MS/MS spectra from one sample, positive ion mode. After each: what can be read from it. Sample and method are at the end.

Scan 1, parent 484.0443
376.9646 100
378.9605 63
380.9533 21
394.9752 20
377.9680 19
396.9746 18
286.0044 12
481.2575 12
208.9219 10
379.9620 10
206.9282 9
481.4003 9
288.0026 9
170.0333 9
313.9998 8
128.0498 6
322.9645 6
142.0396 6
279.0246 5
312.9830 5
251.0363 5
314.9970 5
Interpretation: Likely Cc1ccccc1NC(=O)c1cc2ccccc2c(N=Nc2cc(Cl)c(Cl)cc2Cl)c1O (C24H16Cl3N3O2, [M+H]+). Confidence 0.83. RT = 11.9 min.
Peaks: 128.0498 C9H6N+ | 312.9830 C17H7Cl2O2+ | 394.9752 C22H10Cl3O+ (loss of C2H7N3O)
Chance of each structure for C24H16Cl3N3O2 [M+H]+: Cc1ccccc1NC(=O)c1cc2ccccc2c(N=Nc2cc(Cl)c(Cl)cc2Cl)c1O: 0.83 | none of these: 0.17

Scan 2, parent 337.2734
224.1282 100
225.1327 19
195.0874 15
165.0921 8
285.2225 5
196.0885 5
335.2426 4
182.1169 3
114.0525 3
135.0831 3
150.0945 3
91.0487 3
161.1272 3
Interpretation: Tentative composition C21H37O3+. Another ion of the same compound would help confirm this. Much of the strong signal is not assigned to this ion. RT = 9.2 min

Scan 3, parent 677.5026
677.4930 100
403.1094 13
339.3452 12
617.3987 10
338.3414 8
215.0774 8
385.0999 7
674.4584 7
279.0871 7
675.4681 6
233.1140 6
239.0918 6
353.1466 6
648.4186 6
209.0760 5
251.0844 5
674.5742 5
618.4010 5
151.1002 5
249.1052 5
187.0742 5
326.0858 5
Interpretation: Tentative composition C38H70NaO8+. Another ion of the same compound would help confirm this. RT = 11.7 min

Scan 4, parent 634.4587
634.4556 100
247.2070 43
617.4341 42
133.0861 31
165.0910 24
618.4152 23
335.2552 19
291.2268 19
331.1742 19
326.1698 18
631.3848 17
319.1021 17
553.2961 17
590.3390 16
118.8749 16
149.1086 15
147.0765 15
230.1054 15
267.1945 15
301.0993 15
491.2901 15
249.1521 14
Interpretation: Tentative composition C33H64NO10+. Confidence 0.64. RT = 7.7 min.
Peaks: 133.0861 C6H13O3+ | 165.0910 C10H13O2+ | 247.2070 C17H27O+ | 267.1945 C16H27O3+ | 319.1021 C13H19O9+ | 331.1742 C16H27O7+ | 335.2552 C21H35O3+ | 491.2901 C24H43O10+ | 618.4152 C32H60NO10+ (loss of CH4) | 634.4556 C33H64NO10+ (precursor)

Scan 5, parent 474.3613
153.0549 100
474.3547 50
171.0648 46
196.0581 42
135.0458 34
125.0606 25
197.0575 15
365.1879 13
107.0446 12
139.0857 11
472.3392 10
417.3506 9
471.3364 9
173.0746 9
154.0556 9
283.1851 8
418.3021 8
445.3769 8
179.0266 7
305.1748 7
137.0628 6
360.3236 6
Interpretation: Tentative composition C29H48NO4+. This scan alone may not settle the call. Confidence 0.80. RT = 11.2 min.
Peaks: 125.0606 C7H9O2+ | 135.0458 C8H7O2+ | 153.0549 C8H9O3+ | 171.0648 C8H11O4+ | 197.0575 C13H9O2+ | 305.1748 C18H25O4+ | 474.3547 C29H48NO4+ (precursor)

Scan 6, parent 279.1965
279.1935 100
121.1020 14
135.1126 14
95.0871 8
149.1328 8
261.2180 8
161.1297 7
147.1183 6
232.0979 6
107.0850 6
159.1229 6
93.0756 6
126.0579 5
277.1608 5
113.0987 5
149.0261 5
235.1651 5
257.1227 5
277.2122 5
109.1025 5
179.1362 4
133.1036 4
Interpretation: Tentative composition C17H27O3+. RT = 6.8 min

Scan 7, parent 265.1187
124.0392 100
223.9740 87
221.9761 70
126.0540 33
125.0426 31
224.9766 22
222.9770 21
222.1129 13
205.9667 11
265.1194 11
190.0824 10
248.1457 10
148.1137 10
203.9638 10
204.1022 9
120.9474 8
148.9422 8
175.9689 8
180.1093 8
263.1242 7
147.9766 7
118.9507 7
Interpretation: Tentative composition C13H17N2O4+. Much of the strong signal is not assigned to this ion. RT = 3.5 min

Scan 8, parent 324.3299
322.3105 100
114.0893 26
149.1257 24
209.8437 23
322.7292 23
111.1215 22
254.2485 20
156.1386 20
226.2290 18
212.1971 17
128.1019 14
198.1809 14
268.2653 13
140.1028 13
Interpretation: Tentative composition C21H42NO+. This scan alone may not settle the call. RT = 10.8 min

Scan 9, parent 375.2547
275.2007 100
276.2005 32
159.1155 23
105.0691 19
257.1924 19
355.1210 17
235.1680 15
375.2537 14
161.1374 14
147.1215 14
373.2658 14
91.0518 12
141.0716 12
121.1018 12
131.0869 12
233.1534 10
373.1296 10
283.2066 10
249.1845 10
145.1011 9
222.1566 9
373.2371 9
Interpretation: Tentative composition C23H35O4+. Confidence 0.66. RT = 5.2 min.
Peaks: 105.0691 C8H9+ | 121.1018 C9H13+ | 131.0869 C10H11+ | 141.0716 C11H9+ | 145.1011 C11H13+ | 159.1155 C12H15+ | 233.1534 C15H21O2+ | 235.1680 C15H23O2+ | 249.1845 C16H25O2+ | 257.1924 C18H25O+ | 275.2007 C18H27O2+ | 283.2066 C20H27O+ (loss of C3H8O3) | 375.2537 C23H35O4+ (precursor)
Chance of each structure for C23H34O4 [M+H]+: Rostafuroxin, CC12CCC(O)CC1CCC1C2CCC2(C)C(O)(c3ccoc3)CCC12O: 0.11 | CC(=O)OC1CCC2(C)C(CCC3C4CCC(C(C)=O)C4(C)CC(=O)C32)C1: 0.05 | none of these: 0.84

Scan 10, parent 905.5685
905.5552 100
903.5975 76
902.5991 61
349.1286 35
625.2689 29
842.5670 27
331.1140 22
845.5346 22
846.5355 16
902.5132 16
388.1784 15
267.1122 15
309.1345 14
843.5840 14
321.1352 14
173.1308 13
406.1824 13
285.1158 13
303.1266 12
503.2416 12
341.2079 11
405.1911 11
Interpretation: Tentative composition C55H75N4O7+. What was isolated is the M+2 isotope of that ion. Confidence 0.60. RT = 12.5 min

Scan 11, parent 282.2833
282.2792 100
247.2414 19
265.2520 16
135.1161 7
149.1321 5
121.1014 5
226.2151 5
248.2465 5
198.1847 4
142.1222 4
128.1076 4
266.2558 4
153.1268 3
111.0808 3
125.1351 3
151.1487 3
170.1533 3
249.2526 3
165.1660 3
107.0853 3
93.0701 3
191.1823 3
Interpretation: A weak lead: FA 18:1 amide, C18H35NO, [M+H]+. Confidence 0.50. RT = 9.5 min.
Peaks: 93.0701 C7H9+ | 107.0853 C8H11+ | 111.0808 C7H11O+ | 121.1014 C9H13+ | 128.1076 C7H14NO+ | 135.1161 C10H15+ | 142.1222 C8H16NO+ | 149.1321 C11H17+ | 151.1487 C11H19+ | 153.1268 C10H17O+ | 170.1533 C10H20NO+ | 198.1847 C12H24NO+ (loss of C6H12) | 226.2151 C14H28NO+ (loss of C4H8) | 247.2414 C18H31+ (loss of H2O + NH3) | 265.2520 C18H33O+ (loss of NH3) | 282.2792 C18H36NO+ (precursor)

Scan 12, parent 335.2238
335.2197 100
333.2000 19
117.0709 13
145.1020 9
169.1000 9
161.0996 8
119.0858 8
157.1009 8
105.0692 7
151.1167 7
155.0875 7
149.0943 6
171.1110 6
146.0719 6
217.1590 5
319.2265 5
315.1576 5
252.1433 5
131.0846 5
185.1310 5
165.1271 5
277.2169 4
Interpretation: Tentative composition C20H31O4+. Confidence 0.52. RT = 5.3 min.
Peaks: 105.0692 C8H9+ | 117.0709 C9H9+ | 119.0858 C9H11+ | 131.0846 C10H11+ | 145.1020 C11H13+ | 149.0943 C10H13O+ | 155.0875 C12H11+ | 157.1009 C12H13+ | 165.1271 C11H17O+ | 169.1000 C13H13+ | 185.1310 C14H17+ | 217.1590 C15H21O+ | 277.2169 C18H29O2+ (loss of C2H2O2) | 335.2197 C20H31O4+ (precursor)

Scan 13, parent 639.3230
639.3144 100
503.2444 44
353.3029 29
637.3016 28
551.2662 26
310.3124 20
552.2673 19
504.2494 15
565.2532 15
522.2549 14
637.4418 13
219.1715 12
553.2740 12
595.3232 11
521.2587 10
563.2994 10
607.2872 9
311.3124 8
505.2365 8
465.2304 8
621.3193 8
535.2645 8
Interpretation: Tentative composition C37H43N4O6+. This scan alone may not settle the call. Confidence 0.87. RT = 10.5 min.
Peaks: 219.1715 C10H23N2O3+ | 551.2662 C33H35N4O4+ (loss of C4H8O2) | 553.2740 C34H37N2O5+ (loss of C3H6N2O) | 563.2994 C35H39N4O3+ (loss of C2H4O3) | 595.3232 C36H43N4O4+ (loss of CO2) | 607.2872 C36H39N4O5+ (loss of CH4O) | 639.3144 C37H43N4O6+ (precursor)

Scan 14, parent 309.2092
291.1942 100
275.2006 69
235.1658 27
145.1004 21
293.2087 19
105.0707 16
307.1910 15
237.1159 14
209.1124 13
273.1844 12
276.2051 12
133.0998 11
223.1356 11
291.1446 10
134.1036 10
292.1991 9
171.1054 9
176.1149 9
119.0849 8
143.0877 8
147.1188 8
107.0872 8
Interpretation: Tentative composition C18H29O4+. Confidence 0.56. RT = 4.8 min.
Peaks: 105.0707 C8H9+ | 107.0872 C8H11+ | 119.0849 C9H11+ | 133.0998 C10H13+ | 145.1004 C11H13+ | 147.1188 C11H15+ | 223.1356 C13H19O3+ (loss of C5H10O) | 273.1844 C18H25O2+ (loss of 2 H2O) | 291.1942 C18H27O3+ (loss of H2O)

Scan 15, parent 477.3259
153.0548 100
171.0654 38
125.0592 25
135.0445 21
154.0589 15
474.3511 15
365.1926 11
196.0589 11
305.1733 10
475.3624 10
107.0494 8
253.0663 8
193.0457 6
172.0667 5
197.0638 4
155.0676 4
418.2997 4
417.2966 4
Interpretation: Tentative composition C26H46NaO6+. Confidence 0.66. RT = 11.3 min.
Peaks: 107.0494 C7H7O+ | 135.0445 C8H7O2+ | 153.0548 C8H9O3+ | 171.0654 C8H11O4+ | 193.0457 C8H10NaO4+ | 305.1733 C16H26NaO4+ | 365.1926 C18H30NaO6+

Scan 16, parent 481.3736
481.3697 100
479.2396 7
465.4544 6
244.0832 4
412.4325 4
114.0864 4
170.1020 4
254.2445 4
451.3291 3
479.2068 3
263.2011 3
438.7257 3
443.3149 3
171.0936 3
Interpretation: Tentative composition C27H54NaO3S+. Another ion of the same compound would help confirm this. RT = 12.6 min

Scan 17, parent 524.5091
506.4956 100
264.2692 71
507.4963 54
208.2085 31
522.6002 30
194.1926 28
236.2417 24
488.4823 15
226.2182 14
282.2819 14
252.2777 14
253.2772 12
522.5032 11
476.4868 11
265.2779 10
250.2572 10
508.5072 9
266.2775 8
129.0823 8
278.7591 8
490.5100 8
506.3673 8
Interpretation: Ion C33H66NO3+, likely [M+H]+ of C33H65NO3; structure open. Confidence 0.76. RT = 13.5 min.
Peaks: 194.1926 C13H24N+ | 208.2085 C14H26N+ | 226.2182 C14H28NO+ | 264.2692 C18H34N+ | 282.2819 C18H36NO+ | 476.4868 C32H62NO+ (loss of CH4O2) | 488.4823 C33H62NO+ (loss of 2 H2O) | 506.4956 C33H64NO2+ (loss of H2O)

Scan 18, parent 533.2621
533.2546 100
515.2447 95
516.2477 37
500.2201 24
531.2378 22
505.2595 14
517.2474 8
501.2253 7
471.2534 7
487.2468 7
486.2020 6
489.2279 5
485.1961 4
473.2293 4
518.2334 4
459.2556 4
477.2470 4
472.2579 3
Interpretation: Tentative composition C33H33N4O3+. Confidence 0.60. RT = 10.1 min.
Peaks: 459.2556 C31H31N4+ (loss of C2H2O3) | 471.2534 C32H31N4+ (loss of CH2O3) | 473.2293 C31H29N4O+ (loss of C2H4O2) | 485.1961 C31H25N4O2+ (loss of C2H8O) | 487.2468 C32H31N4O+ (loss of CH2O2) | 489.2279 C31H29N4O2+ (loss of C2H4O) | 505.2595 C32H33N4O2+ (loss of CO) | 515.2447 C33H31N4O2+ (loss of H2O) | 533.2546 C33H33N4O3+ (precursor)

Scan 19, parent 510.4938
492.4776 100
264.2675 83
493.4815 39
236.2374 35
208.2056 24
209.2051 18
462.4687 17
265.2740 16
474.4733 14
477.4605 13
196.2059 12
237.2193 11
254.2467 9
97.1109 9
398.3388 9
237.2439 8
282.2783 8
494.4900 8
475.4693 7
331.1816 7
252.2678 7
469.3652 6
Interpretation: Tentative composition C32H64NO3+. Confidence 0.79. RT = 13.0 min.
Peaks: 196.2059 C13H26N+ | 208.2056 C14H26N+ | 236.2374 C16H30N+ | 237.2193 C16H29O+ | 252.2678 C17H34N+ | 254.2467 C16H32NO+ | 264.2675 C18H34N+ | 282.2783 C18H36NO+ | 462.4687 C31H60NO+ (loss of CH4O2) | 492.4776 C32H62NO2+ (loss of H2O)

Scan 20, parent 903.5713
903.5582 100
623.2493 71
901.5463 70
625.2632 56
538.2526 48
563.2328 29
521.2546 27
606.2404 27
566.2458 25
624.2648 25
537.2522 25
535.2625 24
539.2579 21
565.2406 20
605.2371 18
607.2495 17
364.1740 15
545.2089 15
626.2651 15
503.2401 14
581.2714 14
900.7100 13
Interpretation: Tentatively C=Cc1c(C)c2cc3nc(c4c5nc(cc6[nH]c(cc1[nH]2)c(C)c6CC)C(C)=C5C(=O)OC4(O)C(=O)OC)C(CCC(=O)OCC=C(C)CCCC(C)CCCC(C)CCCC(C)C)C3C or a related isomer (C55H74N4O7, [M+H]+). This scan alone may not settle the call. Confidence 0.54. RT = 12.7 min.
Peaks: 535.2625 C34H35N2O4+ | 537.2522 C32H33N4O4+ | 563.2328 C33H31N4O5+ | 565.2406 C33H33N4O5+ | 605.2371 C35H33N4O6+ | 623.2493 C35H35N4O7+ | 624.2648 C36H38N3O7+ | 625.2632 C35H37N4O7+ | 903.5582 C55H75N4O7+ (precursor)
Chance of each structure for C55H74N4O7 [M+H]+: C=Cc1c(C)c2cc3nc(c4c5nc(cc6[nH]c(cc1[nH]2)c(C)c6CC)C(C)=C5C(=O)OC4(O)C(=O)OC)C(CCC(=O)OCC=C(C)CCCC(C)CCCC(C)CCCC(C)C)C3C: 0.54 | none of these: 0.46

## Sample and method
Sample origin: Cyanobacteria
Mass spectrometer: maXis
Preparation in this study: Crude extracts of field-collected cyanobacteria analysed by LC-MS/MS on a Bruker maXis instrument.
Sample metadata: material: field-collected marine cyanobacteria crude extract; method: maXis LC-MS/MS
Dataset: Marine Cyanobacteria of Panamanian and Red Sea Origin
